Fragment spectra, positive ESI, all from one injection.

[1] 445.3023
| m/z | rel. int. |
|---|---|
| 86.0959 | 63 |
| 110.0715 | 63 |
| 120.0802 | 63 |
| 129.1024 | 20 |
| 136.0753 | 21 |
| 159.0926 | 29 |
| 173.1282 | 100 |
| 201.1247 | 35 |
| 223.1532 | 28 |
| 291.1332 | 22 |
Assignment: Likely formula C21H40N4O6 ([M+H]+, ion C21H41N4O6+). This scan alone may not settle the call. Confidence 0.88. It comes off at 3.8 min.
Peak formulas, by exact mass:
- 86.0959: C5H12N+
- 110.0715: C5H8N3+
- 136.0753: C8H10NO+
- 173.1282: C8H17N2O2+
- 223.1532: C10H23O5+

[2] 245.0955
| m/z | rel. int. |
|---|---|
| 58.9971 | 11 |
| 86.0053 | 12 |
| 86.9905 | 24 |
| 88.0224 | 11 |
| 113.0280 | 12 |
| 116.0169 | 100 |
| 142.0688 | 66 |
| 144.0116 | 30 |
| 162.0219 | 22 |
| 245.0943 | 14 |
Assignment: Best ion formula, uncertain: C10H17N2O3S+. Confidence 0.61. It comes off at 3.5 min.
Chance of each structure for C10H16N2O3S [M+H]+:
- CCC(C)C1=NC(C(=O)NCC(=O)O)CS1 (in silico): 12%
- something else: 88%
Peak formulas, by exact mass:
- 86.0053: C3H4NS+
- 86.9905: C3H3OS+
- 88.0224: C3H6NS+
- 116.0169: C4H6NOS+
- 142.0688: C7H12NS+
- 144.0116: C5H6NO2S+
- 162.0219: C5H8NO3S+ (C5H9N lost)

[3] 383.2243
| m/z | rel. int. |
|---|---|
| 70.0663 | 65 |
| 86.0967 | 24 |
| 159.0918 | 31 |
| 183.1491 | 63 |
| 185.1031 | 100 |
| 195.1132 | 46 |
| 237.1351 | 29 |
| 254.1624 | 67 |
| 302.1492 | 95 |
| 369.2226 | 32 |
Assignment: Fragments with one fitting formula: 159.0918 C10H11N2+, 86.0967 C5H12N+. It comes off at 3.5 min.

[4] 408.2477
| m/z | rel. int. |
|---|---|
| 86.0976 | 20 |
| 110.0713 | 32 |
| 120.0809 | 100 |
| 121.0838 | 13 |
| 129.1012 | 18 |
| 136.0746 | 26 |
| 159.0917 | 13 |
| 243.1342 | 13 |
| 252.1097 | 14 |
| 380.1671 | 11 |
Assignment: Best ion formula, uncertain: C21H34N3O5+. Confidence 0.51. It comes off at 3.4 min.
Peak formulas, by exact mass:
- 110.0713: C5H8N3+
- 159.0917: C10H11N2+
- 243.1342: C11H19N2O4+
- 252.1097: C12H16N2O4+•

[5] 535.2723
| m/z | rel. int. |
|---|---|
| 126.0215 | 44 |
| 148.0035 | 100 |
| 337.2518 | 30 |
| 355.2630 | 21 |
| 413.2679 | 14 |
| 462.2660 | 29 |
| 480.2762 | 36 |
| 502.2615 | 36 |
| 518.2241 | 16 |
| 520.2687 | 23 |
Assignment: No confident match or formula. It comes off at 4.0 min.

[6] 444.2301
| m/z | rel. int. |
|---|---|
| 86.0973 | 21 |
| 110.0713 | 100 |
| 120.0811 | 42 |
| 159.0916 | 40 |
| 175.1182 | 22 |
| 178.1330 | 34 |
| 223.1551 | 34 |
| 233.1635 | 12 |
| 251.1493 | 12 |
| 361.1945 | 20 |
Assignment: Fragments with one fitting formula: 159.0916 C10H11N2+, 110.0713 C5H8N3+. It comes off at 3.8 min.

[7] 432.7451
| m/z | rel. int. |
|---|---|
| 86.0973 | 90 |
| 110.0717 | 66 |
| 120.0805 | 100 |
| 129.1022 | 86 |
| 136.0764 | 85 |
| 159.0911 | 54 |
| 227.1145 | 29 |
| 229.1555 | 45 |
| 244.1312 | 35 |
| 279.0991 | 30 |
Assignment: Fragments with one fitting formula: 159.0911 C10H11N2+. It comes off at 3.5 min.

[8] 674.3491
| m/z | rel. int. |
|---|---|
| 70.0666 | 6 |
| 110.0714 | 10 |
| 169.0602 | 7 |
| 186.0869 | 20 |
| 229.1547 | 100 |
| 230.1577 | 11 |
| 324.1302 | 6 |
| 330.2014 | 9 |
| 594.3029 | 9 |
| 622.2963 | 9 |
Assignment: Fragments with one fitting formula: 169.0602 C7H9N2O3+, 110.0714 C5H8N3+. It comes off at 3.4 min.

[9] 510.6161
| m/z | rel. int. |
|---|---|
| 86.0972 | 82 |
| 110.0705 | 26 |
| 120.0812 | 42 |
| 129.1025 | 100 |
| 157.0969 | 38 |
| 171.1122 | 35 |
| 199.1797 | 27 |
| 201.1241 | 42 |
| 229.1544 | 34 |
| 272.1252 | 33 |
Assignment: Fragments with one fitting formula: 157.0969 C7H13N2O2+, 110.0705 C5H8N3+. It comes off at 3.6 min.

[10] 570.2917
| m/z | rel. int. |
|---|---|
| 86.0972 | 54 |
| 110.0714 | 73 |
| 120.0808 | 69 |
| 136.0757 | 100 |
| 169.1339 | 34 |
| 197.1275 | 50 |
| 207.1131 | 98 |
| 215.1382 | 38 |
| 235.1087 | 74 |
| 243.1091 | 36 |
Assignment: Tentatively DADLE, CC(C)CC(NC(=O)C(Cc1ccccc1)NC(=O)CNC(=O)C(C)NC(=O)C(N)Cc1ccc(O)cc1)C(=O)O or a related isomer (C29H39N5O7, [M+H]+). Confidence 0.58. It comes off at 3.5 min.
Chance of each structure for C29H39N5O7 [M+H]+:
- DADLE, CC(C)CC(NC(=O)C(Cc1ccccc1)NC(=O)CNC(=O)C(C)NC(=O)C(N)Cc1ccc(O)cc1)C(=O)O: 58%
- something else: 42%
Peak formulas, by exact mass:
- 86.0972: C5H12N+
- 110.0714: C5H8N3+
- 136.0757: C8H10NO+
- 169.1339: C9H17N2O+
- 197.1275: C10H17N2O2+
- 207.1131: C11H15N2O2+
- 215.1382: C10H19N2O3+
- 243.1091: C9H15N4O4+

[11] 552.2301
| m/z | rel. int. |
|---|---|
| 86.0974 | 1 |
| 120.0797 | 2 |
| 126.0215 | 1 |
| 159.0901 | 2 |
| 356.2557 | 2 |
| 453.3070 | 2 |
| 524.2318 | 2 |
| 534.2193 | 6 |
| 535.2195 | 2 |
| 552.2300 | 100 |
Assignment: Neutral losses: H2O to 534.2193. It comes off at 4.2 min.

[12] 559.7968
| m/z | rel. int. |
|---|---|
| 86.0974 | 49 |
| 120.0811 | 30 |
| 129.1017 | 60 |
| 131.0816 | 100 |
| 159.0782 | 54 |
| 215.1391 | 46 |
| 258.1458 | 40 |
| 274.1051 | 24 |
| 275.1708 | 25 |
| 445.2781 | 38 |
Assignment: Fragments with one fitting formula: 131.0816 C5H11N2O2+. It comes off at 3.4 min.

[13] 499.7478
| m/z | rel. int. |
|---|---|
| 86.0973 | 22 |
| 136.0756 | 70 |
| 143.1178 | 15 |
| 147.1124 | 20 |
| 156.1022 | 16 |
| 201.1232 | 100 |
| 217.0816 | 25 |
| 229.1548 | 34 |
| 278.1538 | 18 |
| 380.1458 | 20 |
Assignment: Fragments with one fitting formula: 156.1022 C8H14NO2+, 147.1124 C6H15N2O2+, 143.1178 C7H15N2O+, 136.0756 C8H10NO+. It comes off at 3.7 min.

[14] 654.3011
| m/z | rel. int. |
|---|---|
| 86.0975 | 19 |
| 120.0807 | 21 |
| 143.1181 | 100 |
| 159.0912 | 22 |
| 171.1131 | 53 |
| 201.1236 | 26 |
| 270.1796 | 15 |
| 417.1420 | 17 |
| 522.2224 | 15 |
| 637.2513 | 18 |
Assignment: Fragments with one fitting formula: 171.1131 C8H15N2O2+, 159.0912 C10H11N2+, 143.1181 C7H15N2O+. It comes off at 3.4 min.

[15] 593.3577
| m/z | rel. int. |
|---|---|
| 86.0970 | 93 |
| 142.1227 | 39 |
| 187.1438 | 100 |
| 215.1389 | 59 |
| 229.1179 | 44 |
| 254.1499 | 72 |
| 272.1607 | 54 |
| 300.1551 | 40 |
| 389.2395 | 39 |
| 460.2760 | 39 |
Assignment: Fragments with one fitting formula: 142.1227 C8H16NO+, 86.0970 C5H12N+. It comes off at 4.1 min.

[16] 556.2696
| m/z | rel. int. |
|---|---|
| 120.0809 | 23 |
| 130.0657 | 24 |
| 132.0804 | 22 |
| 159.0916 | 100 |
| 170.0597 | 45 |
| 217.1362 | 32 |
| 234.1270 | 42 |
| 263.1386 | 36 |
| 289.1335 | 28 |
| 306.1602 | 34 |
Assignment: Fragments with one fitting formula: 159.0916 C10H11N2+, 132.0804 C9H10N+, 130.0657 C9H8N+. It comes off at 3.6 min.

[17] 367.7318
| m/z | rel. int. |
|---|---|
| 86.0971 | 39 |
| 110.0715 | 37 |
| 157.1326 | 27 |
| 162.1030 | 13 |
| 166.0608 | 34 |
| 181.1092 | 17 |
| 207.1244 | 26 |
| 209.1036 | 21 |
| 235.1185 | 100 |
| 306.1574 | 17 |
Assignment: Fragments with one fitting formula: 86.0971 C5H12N+. It comes off at 3.6 min.

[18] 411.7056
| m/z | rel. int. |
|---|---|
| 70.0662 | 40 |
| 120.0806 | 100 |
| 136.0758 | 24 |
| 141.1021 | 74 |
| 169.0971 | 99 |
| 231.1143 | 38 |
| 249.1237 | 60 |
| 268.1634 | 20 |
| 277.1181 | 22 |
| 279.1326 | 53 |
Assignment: Fragments with one fitting formula: 169.0971 C8H13N2O2+, 141.1021 C7H13N2O+, 136.0758 C8H10NO+. It comes off at 3.7 min.

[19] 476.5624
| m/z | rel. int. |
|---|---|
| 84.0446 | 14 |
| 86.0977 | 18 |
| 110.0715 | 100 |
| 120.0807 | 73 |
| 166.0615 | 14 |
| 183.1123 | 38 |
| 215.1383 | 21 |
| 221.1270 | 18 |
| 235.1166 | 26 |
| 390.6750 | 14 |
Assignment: Fragments with one fitting formula: 110.0715 C5H8N3+, 84.0446 C4H6NO+. It comes off at 3.5 min.

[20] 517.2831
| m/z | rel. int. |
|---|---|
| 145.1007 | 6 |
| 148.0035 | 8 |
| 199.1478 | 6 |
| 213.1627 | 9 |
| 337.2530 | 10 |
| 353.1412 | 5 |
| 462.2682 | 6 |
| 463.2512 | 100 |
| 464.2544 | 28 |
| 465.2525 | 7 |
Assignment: Tentatively CC(CCC(=O)OCCS(=O)(=O)O)C1CCC2C3C(O)CC4CC(O)CCC4(C)C3CC(O)C12C (C26H44O8S, [M+H]+). Confidence 0.62. It comes off at 4.7 min.
Chance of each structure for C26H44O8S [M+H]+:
- CC(CCC(=O)OCCS(=O)(=O)O)C1CCC2C3C(O)CC4CC(O)CCC4(C)C3CC(O)C12C: 62%
- something else: 38%
Peak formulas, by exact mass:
- 145.1007: C11H13+
- 199.1478: C15H19+
- 213.1627: C16H21+
- 337.2530: C24H33O+
- 463.2512: C26H39O5S+ (3 H2O lost)
- 465.2525: C22H41O8S+ (C4H4 lost)

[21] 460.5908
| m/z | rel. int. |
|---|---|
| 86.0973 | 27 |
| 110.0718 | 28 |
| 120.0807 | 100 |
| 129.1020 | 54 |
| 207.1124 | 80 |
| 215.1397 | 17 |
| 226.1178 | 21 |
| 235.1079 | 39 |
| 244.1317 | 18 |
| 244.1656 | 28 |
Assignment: No annotation. It comes off at 3.9 min.

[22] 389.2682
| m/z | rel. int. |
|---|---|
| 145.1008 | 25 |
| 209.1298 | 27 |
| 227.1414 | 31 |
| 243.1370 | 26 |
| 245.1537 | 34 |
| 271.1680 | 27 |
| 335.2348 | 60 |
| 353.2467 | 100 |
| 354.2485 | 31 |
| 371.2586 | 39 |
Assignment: [M+H-2H2O]+ of C24H40O6; probably CC(CCC(=O)O)C1CCC2C3C(O)C(O)C4CC(O)CCC4(C)C3CC(O)C12C or a near isomer. Confidence 0.79. It comes off at 4.9 min.
Chance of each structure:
- 3beta,7alpha,12alpha-Trihydroxychol-5-en-24-oic Acid, CC(CCC(=O)O)C1CCC2C3C(O)C=C4CC(O)CCC4(C)C3CC(O)C12C as [M+H-H2O]+: 11%
- CC(CCC(=O)O)C1CCC2C3C(O)C(O)C4CC(O)CCC4(C)C3CC(O)C12C as [M+H-2H2O]+: 5%
- CC(CCC(=O)O)C1CCC2C3C(=O)C(O)C4CC(O)CCC4(C)C3CCC12C as [M+H-H2O]+: 4%
- something else: 80%
Peak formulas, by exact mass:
- 145.1008: C11H13+
- 243.1370: C16H19O2+
- 245.1537: C16H21O2+
- 271.1680: C18H23O2+
- 353.2467: C24H33O2+ (2 H2O lost)
- 371.2586: C24H35O3+ (H2O lost)

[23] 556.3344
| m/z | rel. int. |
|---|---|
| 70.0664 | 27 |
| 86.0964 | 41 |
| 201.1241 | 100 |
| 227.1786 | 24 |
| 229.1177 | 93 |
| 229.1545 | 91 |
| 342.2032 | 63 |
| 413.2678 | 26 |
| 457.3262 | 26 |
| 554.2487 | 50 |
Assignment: Best ion formula, uncertain: C26H46N5O8+. Confidence 0.61. It comes off at 4.7 min.
Peak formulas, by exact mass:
- 86.0964: C5H12N+
- 201.1241: C9H17N2O3+
- 227.1786: C17H23+
- 229.1177: C10H17N2O4+
- 229.1545: C11H21N2O3+
- 342.2032: C16H28N3O5+
- 413.2678: C24H35N3O3+•
- 457.3262: C24H45N2O6+ (C2HN3O2 lost)

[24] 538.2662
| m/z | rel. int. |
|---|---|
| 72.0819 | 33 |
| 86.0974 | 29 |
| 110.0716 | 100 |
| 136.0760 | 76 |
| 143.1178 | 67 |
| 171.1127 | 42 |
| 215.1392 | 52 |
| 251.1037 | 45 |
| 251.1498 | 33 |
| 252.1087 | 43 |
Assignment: Likely formula C28H35N5O6 ([M+H]+, ion C28H36N5O6+). Confidence 0.77. It comes off at 3.7 min.
Peak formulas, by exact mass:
- 110.0716: C5H8N3+
- 136.0760: C8H10NO+
- 143.1178: C7H15N2O+
- 171.1127: C8H15N2O2+
- 215.1392: C10H19N2O3+
- 252.1087: C10H14N5O3+

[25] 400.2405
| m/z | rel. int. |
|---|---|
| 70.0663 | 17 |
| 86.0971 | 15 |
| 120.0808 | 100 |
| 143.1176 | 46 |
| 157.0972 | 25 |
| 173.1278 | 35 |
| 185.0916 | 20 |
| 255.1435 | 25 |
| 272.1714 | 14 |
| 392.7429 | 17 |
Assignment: Fragments with one fitting formula: 157.0972 C7H13N2O2+, 143.1176 C7H15N2O+. It comes off at 3.6 min.

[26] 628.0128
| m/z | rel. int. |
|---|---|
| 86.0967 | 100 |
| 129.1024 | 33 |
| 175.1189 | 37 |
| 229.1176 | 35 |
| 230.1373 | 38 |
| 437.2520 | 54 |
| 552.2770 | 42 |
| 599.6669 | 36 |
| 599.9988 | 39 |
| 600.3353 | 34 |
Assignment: Fragments with one fitting formula: 86.0967 C5H12N+. It comes off at 4.1 min.

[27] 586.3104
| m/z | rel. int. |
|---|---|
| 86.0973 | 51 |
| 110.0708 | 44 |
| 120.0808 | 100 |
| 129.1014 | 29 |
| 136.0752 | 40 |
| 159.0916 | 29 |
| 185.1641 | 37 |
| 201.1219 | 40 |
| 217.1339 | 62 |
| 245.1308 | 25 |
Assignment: Fragments with one fitting formula: 159.0916 C10H11N2+, 110.0708 C5H8N3+. It comes off at 3.8 min.

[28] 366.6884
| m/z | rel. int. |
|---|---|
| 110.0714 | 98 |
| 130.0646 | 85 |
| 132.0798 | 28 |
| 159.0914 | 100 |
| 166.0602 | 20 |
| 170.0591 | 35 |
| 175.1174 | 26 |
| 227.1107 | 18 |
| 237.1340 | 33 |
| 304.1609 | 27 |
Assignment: Fragments with one fitting formula: 159.0914 C10H11N2+, 130.0646 C9H8N+, 110.0714 C5H8N3+. It comes off at 3.7 min.

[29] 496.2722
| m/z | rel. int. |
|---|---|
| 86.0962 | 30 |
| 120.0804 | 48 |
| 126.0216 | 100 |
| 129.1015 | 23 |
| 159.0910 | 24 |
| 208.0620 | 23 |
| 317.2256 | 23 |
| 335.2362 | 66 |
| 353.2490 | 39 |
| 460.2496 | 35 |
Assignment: Likely formula C26H41NO6S ([M+H]+, ion C26H42NO6S+). Confidence 0.78. It comes off at 4.1 min.
Peak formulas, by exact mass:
- 86.0962: C5H12N+
- 126.0216: C2H8NO3S+
- 317.2256: C24H29+
- 335.2362: C24H31O+
- 460.2496: C26H38NO4S+ (2 H2O lost)

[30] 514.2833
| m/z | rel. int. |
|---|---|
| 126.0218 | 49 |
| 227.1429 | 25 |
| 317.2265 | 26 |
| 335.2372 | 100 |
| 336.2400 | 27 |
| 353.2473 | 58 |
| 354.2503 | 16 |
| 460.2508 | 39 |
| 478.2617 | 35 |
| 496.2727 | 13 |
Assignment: Likely 7-oxo-taurodeoxycholate, CC(CCC(=O)NCCS(=O)(=O)O)C1CCC2C3C(=O)CC4CC(O)CCC4(C)C3CC(O)C12C (C26H43NO7S, [M+H]+). Class: Steroids and steroid derivatives. Confidence 0.70. It comes off at 4.1 min.
Chance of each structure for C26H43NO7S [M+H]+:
- 7-oxo-taurodeoxycholate, CC(CCC(=O)NCCS(=O)(=O)O)C1CCC2C3C(=O)CC4CC(O)CCC4(C)C3CC(O)C12C: 70%
- something else: 30%
Peak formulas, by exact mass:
- 126.0218: C2H8NO3S+
- 227.1429: C16H19O+
- 317.2265: C24H29+
- 335.2372: C24H31O+
- 353.2473: C24H33O2+
- 460.2508: C26H38NO4S+ (3 H2O lost)
- 478.2617: C26H40NO5S+ (2 H2O lost)
- 496.2727: C26H42NO6S+ (H2O lost)

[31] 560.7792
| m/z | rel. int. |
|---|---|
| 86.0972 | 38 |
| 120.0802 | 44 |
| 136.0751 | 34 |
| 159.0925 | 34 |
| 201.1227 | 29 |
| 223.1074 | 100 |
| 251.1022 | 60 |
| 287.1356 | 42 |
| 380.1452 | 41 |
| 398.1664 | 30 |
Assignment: Unknown. It comes off at 3.8 min.

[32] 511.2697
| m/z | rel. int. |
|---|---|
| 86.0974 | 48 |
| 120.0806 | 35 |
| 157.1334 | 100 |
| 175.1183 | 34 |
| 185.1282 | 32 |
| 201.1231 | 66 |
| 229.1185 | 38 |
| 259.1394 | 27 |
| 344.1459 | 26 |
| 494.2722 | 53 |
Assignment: Fragments with one fitting formula: 157.1334 C8H17N2O+. It comes off at 3.5 min.

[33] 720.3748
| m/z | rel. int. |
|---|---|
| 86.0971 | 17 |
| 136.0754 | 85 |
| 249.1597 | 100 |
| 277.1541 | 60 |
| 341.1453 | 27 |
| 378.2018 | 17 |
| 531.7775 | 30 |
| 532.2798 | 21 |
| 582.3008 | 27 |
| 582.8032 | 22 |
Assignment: Fragments with one fitting formula: 136.0754 C8H10NO+, 86.0971 C5H12N+. It comes off at 3.9 min.

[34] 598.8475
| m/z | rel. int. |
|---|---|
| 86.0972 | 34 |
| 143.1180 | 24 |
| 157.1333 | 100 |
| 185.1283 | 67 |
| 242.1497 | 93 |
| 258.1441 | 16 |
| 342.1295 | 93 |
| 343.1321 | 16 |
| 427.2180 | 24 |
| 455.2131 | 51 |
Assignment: Fragments with one fitting formula: 157.1333 C8H17N2O+, 143.1180 C7H15N2O+. It comes off at 3.7 min.

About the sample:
Organism or sample type: Mus musculus
Mass spectrometer: impact
Method: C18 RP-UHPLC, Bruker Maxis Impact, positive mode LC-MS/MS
Keywords: GNPS, Metabolomics, mus musculus
Accession: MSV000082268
